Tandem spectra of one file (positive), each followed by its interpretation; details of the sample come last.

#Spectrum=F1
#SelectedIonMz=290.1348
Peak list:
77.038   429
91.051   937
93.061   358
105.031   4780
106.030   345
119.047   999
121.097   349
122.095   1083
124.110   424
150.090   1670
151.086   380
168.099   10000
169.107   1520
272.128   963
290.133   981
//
[M+H]+ of C16H19NO4, probably Benzoylecgonine, CN1C2CCC1C(C(=O)O)C(OC(=O)c1ccccc1)C2. Much of the strong signal is not assigned to this ion. Eluted at 0.8 min.

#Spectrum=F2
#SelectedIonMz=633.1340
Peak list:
142.995   438 (C3H4NaO5+)
159.999   422
182.076   412
189.007   531
201.009   881
215.020   453 (C8H7O7+)
219.014   1139 (C7H7O8+)
303.050   2618
304.050   484
324.026   1391
325.031   2077
326.031   479
327.169   412 (C22H24NaO+)
331.100   10000
332.103   974
333.084   397
377.016   1231
395.032   3014
487.043   412 (C20H16NaO13+ (C7H14O3 lost))
487.084   716 (C21H20NaO12+ (C6H10O4 lost))
503.038   608 (C20H16NaO14+ (C7H14O2 lost))
539.996   505
558.014   397
622.032   3809
623.033   562
631.103   464
//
[M+Na]+ of C27H30O16; probably RUTIN, CC1OC(OCC2OC(Oc3c(-c4ccc(O)c(O)c4)oc4cc(O)cc(O)c4c3=O)C(O)C(O)C2O)C(O)C(O)C1O or a near isomer. Likely class: Flavonoids. Estimated probability 0.70. Eluted at 1.0 min.
Possible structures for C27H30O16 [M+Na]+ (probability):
RUTIN, CC1OC(OCC2OC(Oc3c(-c4ccc(O)c(O)c4)oc4cc(O)cc(O)c4c3=O)C(O)C(O)C2O)C(O)C(O)C1O, p=0.70
other, p=0.30

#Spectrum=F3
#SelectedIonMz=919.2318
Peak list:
97.027   324
145.025   235
149.019   188
153.057   168
167.034   1617 (C8H7O4+)
177.054   5244 (C10H9O3+)
178.055   440
179.068   183
189.049   188
201.088   145
207.066   179
217.081   177
245.080   901 (C14H13O4+)
273.078   448 (C15H13O5+)
291.085   1992 (C15H15O6+)
292.086   470
301.132   211
303.049   10000 (C15H11O7+)
304.003   162
304.055   1580
305.057   386
309.098   298
428.480   186
465.095   278
622.021   338
//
Ion formula probably C45H43O21+. Estimated probability 0.59. Eluted at 1.9 min.

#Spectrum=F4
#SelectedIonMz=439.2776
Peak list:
85.104   503
95.085   537 (C7H11+)
98.983   6484 (H4O4P+)
107.087   508 (C8H11+)
109.098   1368
127.009   980
131.001   423
147.118   418 (C11H15+)
151.150   582 (C11H19+)
155.011   4678
179.003   468
183.040   8838 (C5H12O5P+)
201.050   582 (C5H14O6P+)
203.017   403
239.239   413 (C16H31O+)
251.140   667 (C11H24O4P+ (C10H20O3 lost))
257.244   428
313.274   10000 (C19H37O3+ (C2H7O4P lost))
314.247   617
314.277   3562
317.182   2815
318.177   756
335.190   1956
336.190   627
339.217   1060
//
Ion formula probably C21H44O7P+. This ion alone may not settle the call. Estimated probability 0.59. Eluted at 7.2 min.

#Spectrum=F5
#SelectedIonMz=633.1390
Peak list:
133.086   276 (C6H13O3+)
167.053   267 (C5H11O6+)
167.108   253 (C10H15O2+)
182.191   233
193.088   222
207.087   227 (C8H15O6+)
223.069   357
224.077   265
225.044   495
226.045   222
227.038   432 (C6H11O9+)
257.149   242 (C15H22NaO2+)
285.011   483 (C7H9O12+)
285.205   256
287.014   363 (C12H8NaO7+)
299.059   601
301.064   429
302.062   359
355.076   472 (C17H16NaO7+)
356.070   478
357.070   1099
358.070   311
360.028   222
371.096   380
463.231   247
630.288   305
631.412   279
633.148   10000 (C27H30NaO16+ precursor)
//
C27H30NaO16+; most likely C27H30O16 as [M+Na]+. No structure assigned. This ion alone may not settle the call. Estimated probability 0.70. Eluted at 11.4 min.

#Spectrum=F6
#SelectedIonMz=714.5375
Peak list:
107.082   339
119.091   408
121.102   730 (C9H13+)
133.103   425
151.151   421
184.077   460 (C12H10NO+)
219.210   472 (C16H27+)
233.211   730 (C13H29O3+)
250.252   1138 (C17H32N+)
262.252   10000 (C18H32N+)
263.260   1465
264.262   662
272.256   734 (C16H34NO2+)
280.264   2255 (C18H34NO+)
281.265   679
291.196   417 (C18H27O3+)
505.399   352
516.410   515
516.477   1104 (C34H62NO2+ (C2H14O10 lost))
518.483   421 (C30H64NO5+ (C6H12O7 lost))
534.489   1190 (C34H64NO3+ (C2H12O9 lost))
535.489   546
696.538   1031
712.513   370
//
Ion formula probably C36H76NO12+. The call may need more than this one scan. Estimated probability 0.55. Eluted at 12.2 min.

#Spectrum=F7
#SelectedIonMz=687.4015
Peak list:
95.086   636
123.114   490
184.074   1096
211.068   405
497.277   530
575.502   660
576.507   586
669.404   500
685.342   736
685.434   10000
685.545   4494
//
Ion formula probably C44H56NaO5+. This ion alone may not settle the call. Eluted at 13.6 min.

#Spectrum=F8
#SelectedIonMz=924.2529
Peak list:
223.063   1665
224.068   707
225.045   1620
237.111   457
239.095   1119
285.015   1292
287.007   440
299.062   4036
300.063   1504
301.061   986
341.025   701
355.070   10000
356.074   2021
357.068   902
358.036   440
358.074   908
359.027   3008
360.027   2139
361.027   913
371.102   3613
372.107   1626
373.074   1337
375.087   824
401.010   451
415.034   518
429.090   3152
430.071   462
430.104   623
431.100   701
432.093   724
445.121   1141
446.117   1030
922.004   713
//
Reads as siloxane background ion. Estimated probability 0.95. Eluted at 15.1 min.

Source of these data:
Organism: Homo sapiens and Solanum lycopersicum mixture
MS platform: maXis
Run details: extract: 70/30 methanol/water, SPE Oasis HLB; serum percent: 50; material: mixture of human serum (NIST SRM 1950), human fecal extracts and tomato seedling extract
Project: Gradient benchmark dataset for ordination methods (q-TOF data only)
